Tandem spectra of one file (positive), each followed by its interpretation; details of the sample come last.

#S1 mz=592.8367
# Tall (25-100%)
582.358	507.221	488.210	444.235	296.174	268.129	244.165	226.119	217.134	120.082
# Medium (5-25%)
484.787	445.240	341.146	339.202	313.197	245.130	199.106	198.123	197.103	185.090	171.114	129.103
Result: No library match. No confident formula. Low-mass fragments fit 129.103 C6H13N2O+. RT 4.0 min.

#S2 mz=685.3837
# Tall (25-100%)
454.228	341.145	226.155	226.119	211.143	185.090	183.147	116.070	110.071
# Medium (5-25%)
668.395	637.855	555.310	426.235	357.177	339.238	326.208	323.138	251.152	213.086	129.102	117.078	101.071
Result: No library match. No confident formula. Low-mass fragments fit 129.102 C6H13N2O+, 116.070 C5H10NO2+, 110.071 C5H8N3+, 101.071 C4H9N2O+. Commonly read as 110.071 (histidine immonium), though other structures fit. RT 4.4 min.

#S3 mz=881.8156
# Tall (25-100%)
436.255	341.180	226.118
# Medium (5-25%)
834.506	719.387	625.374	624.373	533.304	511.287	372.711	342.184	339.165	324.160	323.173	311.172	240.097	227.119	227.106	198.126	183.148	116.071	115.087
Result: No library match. No confident formula. Low-mass fragments fit 116.071 C5H10NO2+, 115.087 C5H11N2O+. RT 4.4 min.

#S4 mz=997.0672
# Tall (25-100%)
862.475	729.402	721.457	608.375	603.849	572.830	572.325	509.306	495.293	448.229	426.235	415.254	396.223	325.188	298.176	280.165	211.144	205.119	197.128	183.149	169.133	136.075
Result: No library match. No confident formula. RT 4.5 min.

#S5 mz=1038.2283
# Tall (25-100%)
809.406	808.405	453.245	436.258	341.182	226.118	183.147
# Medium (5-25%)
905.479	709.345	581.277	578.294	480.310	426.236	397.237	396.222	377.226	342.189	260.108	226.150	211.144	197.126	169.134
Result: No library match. No confident formula. Low-mass fragments fit 169.134 C9H17N2O+. RT 4.7 min.

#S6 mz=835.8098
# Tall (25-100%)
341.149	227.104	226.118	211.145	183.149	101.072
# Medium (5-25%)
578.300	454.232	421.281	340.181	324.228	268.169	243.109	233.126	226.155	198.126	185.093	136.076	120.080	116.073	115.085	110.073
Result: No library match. No confident formula. Low-mass fragments fit 136.076 C8H10NO+, 120.080 C8H10N+. Commonly read as 136.076 (tyrosine immonium), though other structures fit. RT 4.7 min.

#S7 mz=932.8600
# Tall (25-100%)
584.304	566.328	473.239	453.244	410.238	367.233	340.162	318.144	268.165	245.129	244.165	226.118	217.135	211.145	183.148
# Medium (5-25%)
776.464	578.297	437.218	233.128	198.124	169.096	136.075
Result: Tentative composition C59H114NO6+. A better scan would help confirm this. Some main peaks are unassigned, so the spectrum may be mixed. RT 4.9 min.

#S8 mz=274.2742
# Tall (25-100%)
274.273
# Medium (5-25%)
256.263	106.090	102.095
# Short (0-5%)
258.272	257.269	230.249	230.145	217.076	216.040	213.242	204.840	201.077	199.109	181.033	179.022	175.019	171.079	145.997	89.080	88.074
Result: Likely formula C16H35NO2 ([M+H]+, ion C16H36NO2+). RT 5.3 min.

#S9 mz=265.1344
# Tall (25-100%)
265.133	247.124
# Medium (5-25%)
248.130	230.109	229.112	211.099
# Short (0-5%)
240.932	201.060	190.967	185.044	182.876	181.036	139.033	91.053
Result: Tentative composition C17H17N2O+. A better scan would help confirm this. Estimated probability 0.77. RT 6.1 min.
Peak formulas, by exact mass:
211.099 C14H13NO+•
247.124 C17H15N2+ loss of H2O
265.133 precursor

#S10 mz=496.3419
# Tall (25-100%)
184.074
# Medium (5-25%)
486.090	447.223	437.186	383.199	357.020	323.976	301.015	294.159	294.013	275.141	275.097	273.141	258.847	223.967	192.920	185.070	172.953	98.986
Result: The ion is C24H51NO7P+. A better scan would help confirm this. Estimated probability 0.96. RT 6.4 min.
Peak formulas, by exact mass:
184.074 C5H15NO4P+

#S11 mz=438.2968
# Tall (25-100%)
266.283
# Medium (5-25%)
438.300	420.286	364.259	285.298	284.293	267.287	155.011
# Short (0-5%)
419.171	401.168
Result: Likely the lipid LPE O-16:1 (C21H44NO6P, [M+H]+). A better scan would help confirm this. Estimated probability 0.71. RT 6.6 min.
Peak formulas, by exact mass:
155.011 C3H8O5P+
266.283 C18H36N+
420.286 C21H43NO5P+ loss of H2O
438.300 precursor

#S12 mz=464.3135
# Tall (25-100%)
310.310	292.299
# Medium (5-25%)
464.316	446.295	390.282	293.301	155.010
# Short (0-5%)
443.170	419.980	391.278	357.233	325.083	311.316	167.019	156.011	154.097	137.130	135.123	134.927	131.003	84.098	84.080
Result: Tentatively the lipid LPE O-18:2 (C23H46NO6P, [M+H]+). A better scan would help confirm this. Estimated probability 0.55. RT 6.8 min.
Peak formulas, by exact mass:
155.010 C3H8O5P+
292.299 C20H38N+
310.310 C20H40NO+
464.316 precursor

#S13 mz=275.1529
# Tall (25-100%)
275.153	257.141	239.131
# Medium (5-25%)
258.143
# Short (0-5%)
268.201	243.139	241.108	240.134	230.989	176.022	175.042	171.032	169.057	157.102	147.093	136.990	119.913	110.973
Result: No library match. No confident formula. Mass differences fit H2O to 257.141. Low-mass fragments fit 157.102 C12H13+. RT 6.9 min.

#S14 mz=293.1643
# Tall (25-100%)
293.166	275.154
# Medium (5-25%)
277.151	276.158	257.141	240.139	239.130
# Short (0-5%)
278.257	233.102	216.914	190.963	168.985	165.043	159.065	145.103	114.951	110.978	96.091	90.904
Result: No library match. Formula candidates: C19H21N2O+ (34% of fragment height). The first would be C19H20N2O as [M+H]+. If C19H21N2O+: assigned ions: 275.154 C19H19N2+, 240.139 C16H18NO+. Mass differences fit H2O to 275.154. RT 7.1 min.

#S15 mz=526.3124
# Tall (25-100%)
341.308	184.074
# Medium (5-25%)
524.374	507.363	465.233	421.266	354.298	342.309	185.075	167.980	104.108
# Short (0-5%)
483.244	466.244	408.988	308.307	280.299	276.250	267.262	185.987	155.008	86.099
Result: The ion is C24H49NO9P+. A better scan would help confirm this. RT 7.1 min.

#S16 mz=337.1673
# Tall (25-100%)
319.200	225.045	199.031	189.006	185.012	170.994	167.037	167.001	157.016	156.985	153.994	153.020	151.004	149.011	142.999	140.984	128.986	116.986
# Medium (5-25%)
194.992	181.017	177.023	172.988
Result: Likely metal adduct ion. A better scan would help confirm this. Estimated probability 0.70. RT 8.1 min.

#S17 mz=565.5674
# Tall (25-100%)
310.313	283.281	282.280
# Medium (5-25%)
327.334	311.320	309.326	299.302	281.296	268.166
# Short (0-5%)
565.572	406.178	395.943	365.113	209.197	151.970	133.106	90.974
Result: The ion is C36H73N2O2+. A better scan would help confirm this. RT 9.1 min.

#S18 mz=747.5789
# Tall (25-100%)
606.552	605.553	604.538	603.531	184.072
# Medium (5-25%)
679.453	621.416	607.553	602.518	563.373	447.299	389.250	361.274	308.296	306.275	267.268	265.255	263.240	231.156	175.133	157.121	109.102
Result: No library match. No confident formula. Low-mass fragments fit 109.102 C8H13+. RT 9.4 min.

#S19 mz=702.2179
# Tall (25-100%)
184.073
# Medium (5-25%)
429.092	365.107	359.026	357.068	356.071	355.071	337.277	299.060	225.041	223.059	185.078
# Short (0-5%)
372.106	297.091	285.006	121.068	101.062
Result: Likely siloxane background ion. Estimated probability 0.95. RT 9.6 min.

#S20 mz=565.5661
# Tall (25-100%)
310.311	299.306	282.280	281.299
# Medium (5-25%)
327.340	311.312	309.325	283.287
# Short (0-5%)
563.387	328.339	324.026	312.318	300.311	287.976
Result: Likely N-[2-(hexadecanoylamino)ethyl]octadecanamide, CCCCCCCCCCCCCCCCCC(=O)NCCNC(=O)CCCCCCCCCCCCCCC or a close isomer (C36H72N2O2, [M+H]+). Class: Fatty Acyls. A better scan would help confirm this. Estimated probability 0.74. RT 9.7 min.
Peak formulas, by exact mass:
282.280 C18H36NO+
299.306 C18H39N2O+
310.311 C20H40NO+
Chance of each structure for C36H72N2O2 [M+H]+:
N-[2-(hexadecanoylamino)ethyl]octadecanamide, CCCCCCCCCCCCCCCCCC(=O)NCCNC(=O)CCCCCCCCCCCCCCC (0.74)
other (0.26)

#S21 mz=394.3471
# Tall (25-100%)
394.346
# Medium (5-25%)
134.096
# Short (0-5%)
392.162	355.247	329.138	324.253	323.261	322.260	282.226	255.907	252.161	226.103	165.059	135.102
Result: Likely DODPA, CC(C)(C)CC(C)(C)c1ccc(Nc2ccc(C(C)(C)CC(C)(C)C)cc2)cc1 or a close isomer (C28H43N, [M+H]+). Class: Benzene and substituted derivatives. A better scan would help confirm this. Estimated probability 0.74. RT 9.9 min.
Peak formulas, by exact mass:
134.096 C9H12N+
323.261 C23H33N+•
394.346 precursor
Chance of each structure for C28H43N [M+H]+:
DODPA, CC(C)(C)CC(C)(C)c1ccc(Nc2ccc(C(C)(C)CC(C)(C)C)cc2)cc1 (0.43)
CCCCCC(C)(C)c1ccc(Nc2ccc(C(C)(C)CCCCC)cc2)cc1 (0.09)
CCCC(C)C(C)(C)c1ccc(Nc2ccc(C(C)(C)C(C)CCC)cc2)cc1 (0.03)
other (0.45)

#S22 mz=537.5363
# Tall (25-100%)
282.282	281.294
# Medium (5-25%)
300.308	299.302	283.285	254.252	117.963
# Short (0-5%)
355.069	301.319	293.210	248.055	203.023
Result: Tentative composition C34H69N2O2+. A better scan would help confirm this. RT 11.2 min.

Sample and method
Sample origin: Homo sapiens
MS platform: maXis
Study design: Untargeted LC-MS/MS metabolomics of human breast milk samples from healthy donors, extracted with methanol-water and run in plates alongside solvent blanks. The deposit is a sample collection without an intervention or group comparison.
Run details: clinical group: healthy; material: breast milk; method: positive ESI, C18 RP-UPLC, maXis Impact, 5 uL injection; extract: methanol-water (4:1)
MassIVE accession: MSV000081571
